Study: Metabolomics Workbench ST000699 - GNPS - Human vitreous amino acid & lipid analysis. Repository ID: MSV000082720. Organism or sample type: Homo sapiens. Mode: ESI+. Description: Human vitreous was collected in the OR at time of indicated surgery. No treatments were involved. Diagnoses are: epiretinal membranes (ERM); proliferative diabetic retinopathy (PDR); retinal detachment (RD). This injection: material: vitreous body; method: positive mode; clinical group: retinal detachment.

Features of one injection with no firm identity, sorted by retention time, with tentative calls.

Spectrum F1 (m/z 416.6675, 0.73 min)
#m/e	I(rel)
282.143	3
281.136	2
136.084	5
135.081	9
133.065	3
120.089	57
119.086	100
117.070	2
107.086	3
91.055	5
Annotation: Fragments with one fitting formula: 119.086 C9H11+, 91.055 C7H7+.

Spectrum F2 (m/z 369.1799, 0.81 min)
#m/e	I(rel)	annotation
369.184	46	C21H25N2O4+ precursor
313.119	100	C17H17N2O4+ loss of C4H8
257.056	10	C13H9N2O4+
227.046	4	C12H7N2O3+
175.015	7
147.116	2
128.064	2
83.050	11	C5H7O+
Annotation: Best ion formula, uncertain: C21H25N2O4+. Estimated probability 0.73.

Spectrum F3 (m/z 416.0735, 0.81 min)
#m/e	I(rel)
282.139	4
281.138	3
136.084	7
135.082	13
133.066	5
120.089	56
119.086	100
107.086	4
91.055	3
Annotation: Fragments with one fitting formula: 119.086 C9H11+. Ranked ion formulas (unconfirmed): C16H19FN3O5S2+ (score 0.16, explains 95%); C19H18N3O4S2+ (score 0.09, explains 86%).
